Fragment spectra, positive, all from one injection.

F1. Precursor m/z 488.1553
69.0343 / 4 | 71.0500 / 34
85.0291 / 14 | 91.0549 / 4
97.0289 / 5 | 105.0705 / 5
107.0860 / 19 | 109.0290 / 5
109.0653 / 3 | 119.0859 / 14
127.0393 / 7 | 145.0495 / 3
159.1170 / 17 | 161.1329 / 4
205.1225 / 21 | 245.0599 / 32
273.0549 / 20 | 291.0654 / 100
Likely formula C24H22O10 ([M+NH4]+, ion C24H26NO10+). Confidence 0.75. Collision energy 27.5.
Peak assignments: 69.0343 C4H5O+; 71.0500 C4H7O+; 85.0291 C4H5O2+; 97.0289 C5H5O2+; 105.0705 C8H9+; 107.0860 C8H11+; 109.0290 C6H5O2+; 119.0859 C9H11+; 127.0393 C6H7O3+; 159.1170 C12H15+; 205.1225 C13H17O2+; 245.0599 C17H9O2+; 291.0654 C18H11O4+

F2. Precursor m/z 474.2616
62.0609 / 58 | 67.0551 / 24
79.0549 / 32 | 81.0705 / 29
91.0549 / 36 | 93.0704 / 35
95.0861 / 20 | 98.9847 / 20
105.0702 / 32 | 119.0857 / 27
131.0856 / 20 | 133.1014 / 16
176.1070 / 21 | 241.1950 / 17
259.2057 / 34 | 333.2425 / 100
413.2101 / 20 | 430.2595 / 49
Likely the lipid LPE 18:4 (C23H40NO7P, [M+H]+). Confidence 0.80. Collision energy 27.5.
Peak assignments: 62.0609 C2H8NO+; 67.0551 C5H7+; 79.0549 C6H7+; 81.0705 C6H9+; 91.0549 C7H7+; 93.0704 C7H9+; 95.0861 C7H11+; 98.9847 H4O4P+; 105.0702 C8H9+; 119.0857 C9H11+; 131.0856 C10H11+; 133.1014 C10H13+; 176.1070 C11H14NO+; 241.1950 C18H25+; 259.2057 C18H27O+; 333.2425 C21H33O3+; 413.2101 C21H34O6P+

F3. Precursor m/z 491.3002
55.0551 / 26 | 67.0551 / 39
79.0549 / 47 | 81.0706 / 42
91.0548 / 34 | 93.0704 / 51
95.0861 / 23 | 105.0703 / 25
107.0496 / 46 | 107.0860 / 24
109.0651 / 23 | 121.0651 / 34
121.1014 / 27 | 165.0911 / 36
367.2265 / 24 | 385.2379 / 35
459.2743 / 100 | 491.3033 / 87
Ion formula probably C28H43O7+. Confidence 0.56. Collision energy 27.5.
Peak assignments: 55.0551 C4H7+; 67.0551 C5H7+; 79.0549 C6H7+; 81.0706 C6H9+; 91.0548 C7H7+; 93.0704 C7H9+; 95.0861 C7H11+; 105.0703 C8H9+; 107.0496 C7H7O+; 107.0860 C8H11+; 109.0651 C7H9O+; 121.0651 C8H9O+; 121.1014 C9H13+; 165.0911 C10H13O2+; 385.2379 C24H33O4+; 459.2743 C27H39O6+; 491.3033 C28H43O7+ (precursor)

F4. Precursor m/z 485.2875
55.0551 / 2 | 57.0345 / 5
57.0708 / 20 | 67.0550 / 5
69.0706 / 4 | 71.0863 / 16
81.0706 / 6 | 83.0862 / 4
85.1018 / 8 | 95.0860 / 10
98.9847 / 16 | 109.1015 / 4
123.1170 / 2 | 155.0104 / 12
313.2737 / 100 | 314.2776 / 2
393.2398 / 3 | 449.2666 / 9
A weak lead: LPG 16:0, C22H45O9P, [M+H]+. Confidence 0.67. Collision energy 27.5.
Peak assignments: 57.0345 C3H5O+; 57.0708 C4H9+; 67.0550 C5H7+; 71.0863 C5H11+; 81.0706 C6H9+; 85.1018 C6H13+; 95.0860 C7H11+; 98.9847 H4O4P+; 109.1015 C8H13+; 155.0104 C3H8O5P+; 313.2737 C19H37O3+; 449.2666 C22H42O7P+

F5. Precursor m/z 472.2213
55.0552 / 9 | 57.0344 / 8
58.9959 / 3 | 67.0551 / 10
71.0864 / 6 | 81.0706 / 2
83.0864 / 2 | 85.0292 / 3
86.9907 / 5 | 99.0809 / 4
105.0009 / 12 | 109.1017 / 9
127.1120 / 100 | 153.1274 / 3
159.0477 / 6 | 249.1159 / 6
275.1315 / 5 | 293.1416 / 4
Low-mass fragments fit 127.1120 C8H15O+, 109.1017 C8H13+. Formula candidates: C19H38NO10S+, score 0.20. Collision energy 27.5.

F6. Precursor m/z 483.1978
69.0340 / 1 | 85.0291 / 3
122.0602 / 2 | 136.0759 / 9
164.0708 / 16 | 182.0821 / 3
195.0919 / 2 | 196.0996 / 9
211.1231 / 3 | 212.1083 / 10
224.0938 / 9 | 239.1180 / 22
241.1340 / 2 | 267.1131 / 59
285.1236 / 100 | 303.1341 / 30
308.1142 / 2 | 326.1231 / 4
Likely formula C22H30N2O10 ([M+H]+, ion C22H31N2O10+). Confidence 0.71. Collision energy 27.5.
Peak assignments: 136.0759 C8H10NO+; 164.0708 C9H10NO2+; 212.1083 C14H14NO+; 239.1180 C15H15N2O+; 285.1236 C16H17N2O3+; 303.1341 C16H19N2O4+; 326.1231 C15H20NO7+

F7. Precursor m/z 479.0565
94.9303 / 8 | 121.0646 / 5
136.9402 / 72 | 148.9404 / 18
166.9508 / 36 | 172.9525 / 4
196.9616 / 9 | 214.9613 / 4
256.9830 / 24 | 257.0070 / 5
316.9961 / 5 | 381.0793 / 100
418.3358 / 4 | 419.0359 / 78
Likely inorganic or metal-containing ion. Confidence 0.80. Collision energy 27.5.

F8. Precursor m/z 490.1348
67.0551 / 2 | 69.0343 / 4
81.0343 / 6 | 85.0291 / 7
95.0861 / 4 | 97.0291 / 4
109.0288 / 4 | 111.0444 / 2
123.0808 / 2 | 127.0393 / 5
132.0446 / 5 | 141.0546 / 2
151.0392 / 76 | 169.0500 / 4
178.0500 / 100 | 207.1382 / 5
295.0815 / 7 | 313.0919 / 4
Ion formula probably C23H24NO11+. Confidence 0.59. Collision energy 27.5.
Peak assignments: 69.0343 C4H5O+; 81.0343 C5H5O+; 85.0291 C4H5O2+; 127.0393 C6H7O3+; 132.0446 C8H6NO+; 151.0392 C8H7O3+; 178.0500 C9H8NO3+; 207.1382 C13H19O2+; 295.0815 C14H15O7+

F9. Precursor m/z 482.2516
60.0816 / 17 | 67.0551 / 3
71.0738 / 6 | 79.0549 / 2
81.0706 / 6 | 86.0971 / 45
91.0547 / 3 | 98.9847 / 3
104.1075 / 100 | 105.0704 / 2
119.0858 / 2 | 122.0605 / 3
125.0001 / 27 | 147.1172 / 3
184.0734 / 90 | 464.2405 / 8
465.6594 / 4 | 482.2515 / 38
Formula candidates: C21H41NO9P+, score 0.78; C26H37NNaO6+, score 0.19. Top candidate: [M+H]+ of C21H40NO9P. If C21H41NO9P+: peaks explained: 464.2405 C21H39NO8P+, 184.0734 C5H15NO4P+, 125.0001 C2H6O4P+, 104.1075 C5H14NO+, 86.0971 C5H12N+, 81.0706 C6H9+, 60.0816 C3H10N+. Collision energy 27.5.

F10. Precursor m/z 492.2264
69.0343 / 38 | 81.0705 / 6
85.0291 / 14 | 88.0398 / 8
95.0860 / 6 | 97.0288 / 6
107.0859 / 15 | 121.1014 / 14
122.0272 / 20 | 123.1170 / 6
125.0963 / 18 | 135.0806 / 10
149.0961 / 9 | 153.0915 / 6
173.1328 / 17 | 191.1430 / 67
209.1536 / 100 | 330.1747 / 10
Likely formula C22H37NO9S ([M+H]+, ion C22H38NO9S+). Confidence 0.75. Collision energy 27.5.
Peak assignments: 69.0343 C4H5O+; 81.0705 C6H9+; 85.0291 C4H5O2+; 88.0398 C3H6NO2+; 95.0860 C7H11+; 97.0288 C5H5O2+; 107.0859 C8H11+; 121.1014 C9H13+; 122.0272 C3H8NO2S+; 123.1170 C9H15+; 125.0963 C8H13O+; 135.0806 C9H11O+; 149.0961 C10H13O+; 153.0915 C9H13O2+; 173.1328 C13H17+; 191.1430 C13H19O+; 209.1536 C13H21O2+; 330.1747 C16H28NO4S+

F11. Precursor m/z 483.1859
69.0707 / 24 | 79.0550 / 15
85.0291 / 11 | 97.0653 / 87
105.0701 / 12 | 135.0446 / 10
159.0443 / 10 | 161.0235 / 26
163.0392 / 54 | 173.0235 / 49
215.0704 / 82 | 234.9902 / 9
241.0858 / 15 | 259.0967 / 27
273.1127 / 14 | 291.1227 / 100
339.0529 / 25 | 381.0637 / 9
Likely formula C23H30O11 ([M+H]+, ion C23H31O11+). Confidence 0.90. Collision energy 27.5.
Peak assignments: 69.0707 C5H9+; 79.0550 C6H7+; 85.0291 C4H5O2+; 97.0653 C6H9O+; 105.0701 C8H9+; 135.0446 C8H7O2+; 159.0443 C10H7O2+; 161.0235 C9H5O3+; 163.0392 C9H7O3+; 215.0704 C13H11O3+; 241.0858 C15H13O3+; 259.0967 C15H15O4+; 273.1127 C16H17O4+; 291.1227 C16H19O5+

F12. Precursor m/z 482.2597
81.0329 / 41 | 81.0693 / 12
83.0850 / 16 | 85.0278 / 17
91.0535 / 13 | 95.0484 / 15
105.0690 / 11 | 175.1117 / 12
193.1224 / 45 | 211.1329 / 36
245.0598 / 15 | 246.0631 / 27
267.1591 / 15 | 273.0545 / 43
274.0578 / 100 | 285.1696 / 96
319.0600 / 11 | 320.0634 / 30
Likely formula C21H36O11 ([M+NH4]+, ion C21H40NO11+). Confidence 0.92. Collision energy 27.5.
Peak assignments: 81.0329 C5H5O+; 81.0693 C6H9+; 83.0850 C6H11+; 85.0278 C4H5O2+; 91.0535 C7H7+; 95.0484 C6H7O+; 175.1117 C12H15O+; 193.1224 C12H17O2+; 211.1329 C12H19O3+; 245.0598 C17H9O2+; 285.1696 C15H25O5+

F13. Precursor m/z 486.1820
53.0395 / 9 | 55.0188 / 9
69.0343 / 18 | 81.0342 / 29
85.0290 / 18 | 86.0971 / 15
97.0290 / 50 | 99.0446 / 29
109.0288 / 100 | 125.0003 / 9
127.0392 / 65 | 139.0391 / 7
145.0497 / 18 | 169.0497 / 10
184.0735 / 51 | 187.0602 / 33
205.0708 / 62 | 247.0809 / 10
Low-mass fragments fit 139.0391 C7H7O3+, 127.0392 C6H7O3+, 109.0288 C6H5O2+, 99.0446 C5H7O2+, 97.0290 C5H5O2+, 86.0971 C5H12N+, 85.0290 C4H5O2+, 81.0342 C5H5O+. Collision energy 27.5.

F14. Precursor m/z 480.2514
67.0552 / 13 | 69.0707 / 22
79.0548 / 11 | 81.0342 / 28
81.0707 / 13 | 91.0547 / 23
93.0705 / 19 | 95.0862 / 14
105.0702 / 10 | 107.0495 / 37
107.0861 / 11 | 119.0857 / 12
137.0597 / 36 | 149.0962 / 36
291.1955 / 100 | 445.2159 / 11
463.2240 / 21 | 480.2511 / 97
Mass differences fit H2O + NH3 to 445.2159. Low-mass fragments fit 149.0962 C10H13O+, 119.0857 C9H11+, 107.0861 C8H11+, 107.0495 C7H7O+, 105.0702 C8H9+, 95.0862 C7H11+, 93.0705 C7H9+, 91.0547 C7H7+, 81.0342 C5H5O+, 79.0548 C6H7+. Often a marker: 91.0547 (benzyl or tropylium); isomers are possible. Formula candidates: C25H39NO6P+, score 0.22; C24H38N3O5S+, score 0.12. Collision energy 27.5.

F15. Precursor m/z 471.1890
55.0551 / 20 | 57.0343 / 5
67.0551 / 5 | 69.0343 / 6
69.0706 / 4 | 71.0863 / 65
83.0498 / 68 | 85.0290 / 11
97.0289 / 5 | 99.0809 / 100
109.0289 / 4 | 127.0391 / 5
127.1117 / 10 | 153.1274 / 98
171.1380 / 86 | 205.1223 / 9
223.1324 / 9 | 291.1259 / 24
Mass differences fit C6H12O6 to 291.1259. Low-mass fragments fit 153.1274 C10H17O+, 127.1117 C8H15O+, 127.0391 C6H7O3+, 99.0809 C6H11O+, 97.0289 C5H5O2+, 85.0290 C4H5O2+, 83.0498 C5H7O+. Formula candidates: C21H32N2O8P+, score 0.12. Collision energy 27.5.

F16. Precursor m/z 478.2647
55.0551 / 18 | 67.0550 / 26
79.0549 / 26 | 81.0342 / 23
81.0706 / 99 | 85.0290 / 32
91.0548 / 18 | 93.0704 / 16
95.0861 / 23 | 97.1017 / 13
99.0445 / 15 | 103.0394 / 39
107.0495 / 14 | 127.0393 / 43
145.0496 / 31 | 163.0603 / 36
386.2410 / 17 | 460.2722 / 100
Likely formula C22H36O10 ([M+NH4]+, ion C22H40NO10+). Confidence 0.96. Collision energy 27.5.
Chance of each structure for C22H36O10 [M+NH4]+: C=CC(C)(CCC=C(C)C)OC1OC(COC(=O)CC(C)(O)CC(=O)O)C(O)C(O)C1O (22%); something else (78%)
Peak assignments: 55.0551 C4H7+; 67.0550 C5H7+; 79.0549 C6H7+; 81.0342 C5H5O+; 81.0706 C6H9+; 85.0290 C4H5O2+; 91.0548 C7H7+; 93.0704 C7H9+; 95.0861 C7H11+; 97.1017 C7H13+; 99.0445 C5H7O2+; 103.0394 C4H7O3+; 107.0495 C7H7O+; 127.0393 C6H7O3+; 145.0496 C6H9O4+; 163.0603 C6H11O5+

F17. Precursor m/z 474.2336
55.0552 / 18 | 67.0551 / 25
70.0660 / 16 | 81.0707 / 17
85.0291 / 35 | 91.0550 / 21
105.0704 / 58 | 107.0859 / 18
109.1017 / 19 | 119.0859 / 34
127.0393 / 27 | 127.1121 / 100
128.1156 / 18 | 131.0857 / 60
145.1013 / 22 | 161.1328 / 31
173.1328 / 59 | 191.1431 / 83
Ion formula probably C22H36NO10+. Confidence 0.81. Collision energy 27.5.
Peak assignments: 55.0552 C4H7+; 67.0551 C5H7+; 70.0660 C4H8N+; 81.0707 C6H9+; 85.0291 C4H5O2+; 91.0550 C7H7+; 105.0704 C8H9+; 107.0859 C8H11+; 109.1017 C8H13+; 119.0859 C9H11+; 127.0393 C6H7O3+; 127.1121 C8H15O+; 131.0857 C10H11+; 145.1013 C11H13+; 161.1328 C12H17+; 173.1328 C13H17+; 191.1431 C13H19O+

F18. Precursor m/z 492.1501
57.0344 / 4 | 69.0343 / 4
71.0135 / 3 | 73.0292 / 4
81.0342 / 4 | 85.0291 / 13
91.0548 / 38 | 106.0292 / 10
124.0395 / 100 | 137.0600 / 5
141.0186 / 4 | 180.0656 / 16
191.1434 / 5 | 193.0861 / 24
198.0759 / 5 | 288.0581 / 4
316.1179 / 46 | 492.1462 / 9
Likely formula C23H25NO11 ([M+H]+, ion C23H26NO11+). Likely class: Organooxygen compounds. Confidence 0.83. Collision energy 27.5.
Peak assignments: 57.0344 C3H5O+; 69.0343 C4H5O+; 81.0342 C5H5O+; 85.0291 C4H5O2+; 91.0548 C7H7+; 106.0292 C6H4NO+; 124.0395 C6H6NO2+; 137.0600 C8H9O2+; 180.0656 C9H10NO3+; 191.1434 C13H19O+; 193.0861 C11H13O3+; 198.0759 C9H12NO4+; 316.1179 C17H18NO5+; 492.1462 C23H26NO11+ (precursor)

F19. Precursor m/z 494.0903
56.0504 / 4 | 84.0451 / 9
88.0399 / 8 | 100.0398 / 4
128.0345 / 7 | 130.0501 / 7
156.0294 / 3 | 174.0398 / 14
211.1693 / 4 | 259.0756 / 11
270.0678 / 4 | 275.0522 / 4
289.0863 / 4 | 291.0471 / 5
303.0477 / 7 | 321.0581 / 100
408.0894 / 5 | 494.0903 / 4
Formula candidates: C25H20NO8S+, score 0.83. Top candidate: [M+H]+ of C25H19NO8S. If C25H20NO8S+: main product ions: 321.0581 C19H13O3S+, 303.0477 C19H11O2S+, 291.0471 C18H11O2S+, 259.0756 C18H11O2+, 174.0398 C6H8NO5+, 130.0501 C5H8NO3+, 128.0345 C5H6NO3+, 88.0399 C3H6NO2+, 84.0451 C4H6NO+. Collision energy 27.5.

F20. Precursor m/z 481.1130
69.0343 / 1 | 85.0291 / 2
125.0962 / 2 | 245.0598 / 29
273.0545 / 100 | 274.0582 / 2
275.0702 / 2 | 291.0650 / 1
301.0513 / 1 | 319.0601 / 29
Mass differences fit C6H10O5 to 319.0601. Formula candidates: C25H21O10+, score 0.89. If C25H21O10+: fragment formulas: 319.0601 C19H11O5+, 245.0598 C17H9O2+. Collision energy 27.5.

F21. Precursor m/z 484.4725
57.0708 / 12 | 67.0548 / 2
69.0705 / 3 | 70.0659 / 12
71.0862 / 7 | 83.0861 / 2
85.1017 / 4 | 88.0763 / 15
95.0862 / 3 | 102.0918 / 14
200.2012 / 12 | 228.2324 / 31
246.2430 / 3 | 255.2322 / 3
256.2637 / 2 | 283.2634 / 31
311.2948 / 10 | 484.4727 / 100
Ion formula probably C30H62NO3+. Confidence 0.75. Collision energy 27.5.
Peak assignments: 57.0708 C4H9+; 67.0548 C5H7+; 69.0705 C5H9+; 70.0659 C4H8N+; 71.0862 C5H11+; 83.0861 C6H11+; 85.1017 C6H13+; 88.0763 C4H10NO+; 95.0862 C7H11+; 102.0918 C5H12NO+; 200.2012 C12H26NO+; 228.2324 C14H30NO+; 246.2430 C14H32NO2+; 255.2322 C16H31O2+; 256.2637 C16H34NO+; 283.2634 C18H35O2+; 311.2948 C20H39O2+; 484.4727 C30H62NO3+ (precursor)

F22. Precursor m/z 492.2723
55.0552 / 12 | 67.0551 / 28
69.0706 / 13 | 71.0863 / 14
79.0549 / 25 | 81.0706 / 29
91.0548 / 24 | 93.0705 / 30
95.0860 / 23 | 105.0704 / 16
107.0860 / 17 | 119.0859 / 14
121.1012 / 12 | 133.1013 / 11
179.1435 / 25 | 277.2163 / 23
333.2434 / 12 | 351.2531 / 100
Ion formula probably C23H43NO8P+. Likely class: Glycerophospholipids. Confidence 0.78. Collision energy 27.5.
Peak assignments: 55.0552 C4H7+; 67.0551 C5H7+; 69.0706 C5H9+; 71.0863 C5H11+; 79.0549 C6H7+; 81.0706 C6H9+; 91.0548 C7H7+; 93.0705 C7H9+; 95.0860 C7H11+; 105.0704 C8H9+; 107.0860 C8H11+; 119.0859 C9H11+; 121.1012 C9H13+; 133.1013 C10H13+; 179.1435 C12H19O+; 277.2163 C18H29O2+; 333.2434 C21H33O3+; 351.2531 C21H35O4+

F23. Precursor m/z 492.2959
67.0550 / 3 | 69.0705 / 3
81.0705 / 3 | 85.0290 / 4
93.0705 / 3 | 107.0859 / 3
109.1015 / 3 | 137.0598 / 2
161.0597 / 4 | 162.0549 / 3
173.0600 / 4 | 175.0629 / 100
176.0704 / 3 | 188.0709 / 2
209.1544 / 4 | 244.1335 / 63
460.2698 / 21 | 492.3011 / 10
Ion formula probably C27H42NO7+. Confidence 0.59. Collision energy 27.5.
Peak assignments: 161.0597 C10H9O2+; 175.0629 C10H9NO2+•; 244.1335 C15H18NO2+; 460.2698 C26H38NO6+; 492.3011 C27H42NO7+ (precursor)

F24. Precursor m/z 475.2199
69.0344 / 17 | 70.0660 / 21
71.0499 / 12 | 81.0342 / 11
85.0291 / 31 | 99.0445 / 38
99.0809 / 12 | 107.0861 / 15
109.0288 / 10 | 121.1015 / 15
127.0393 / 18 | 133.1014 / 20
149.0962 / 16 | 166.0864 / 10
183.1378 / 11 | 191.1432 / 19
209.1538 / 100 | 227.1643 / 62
Low-mass fragments fit 149.0962 C10H13O+, 133.1014 C10H13+, 127.0393 C6H7O3+, 121.1015 C9H13+, 109.0288 C6H5O2+, 107.0861 C8H11+, 99.0809 C6H11O+, 99.0445 C5H7O2+, 85.0291 C4H5O2+, 81.0342 C5H5O+. Collision energy 27.5.

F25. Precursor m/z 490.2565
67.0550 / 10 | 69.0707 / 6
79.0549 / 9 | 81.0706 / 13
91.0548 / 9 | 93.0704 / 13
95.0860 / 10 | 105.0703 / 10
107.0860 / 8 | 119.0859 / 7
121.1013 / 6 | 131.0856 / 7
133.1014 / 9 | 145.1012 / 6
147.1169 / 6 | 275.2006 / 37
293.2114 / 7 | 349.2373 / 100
Ion formula probably C23H41NO8P+. Likely class: Glycerophospholipids. Confidence 0.81. Collision energy 27.5.
Peak assignments: 67.0550 C5H7+; 69.0707 C5H9+; 79.0549 C6H7+; 81.0706 C6H9+; 91.0548 C7H7+; 93.0704 C7H9+; 95.0860 C7H11+; 105.0703 C8H9+; 107.0860 C8H11+; 119.0859 C9H11+; 121.1013 C9H13+; 131.0856 C10H11+; 133.1014 C10H13+; 145.1012 C11H13+; 147.1169 C11H15+; 275.2006 C18H27O2+; 293.2114 C18H29O3+; 349.2373 C21H33O4+

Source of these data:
Organism listed for the study: Musa balbisiana
Instrument: Q Exactive
Title: Reference metabolome of Musa balbisiana, several tissues, redundant spectra removed
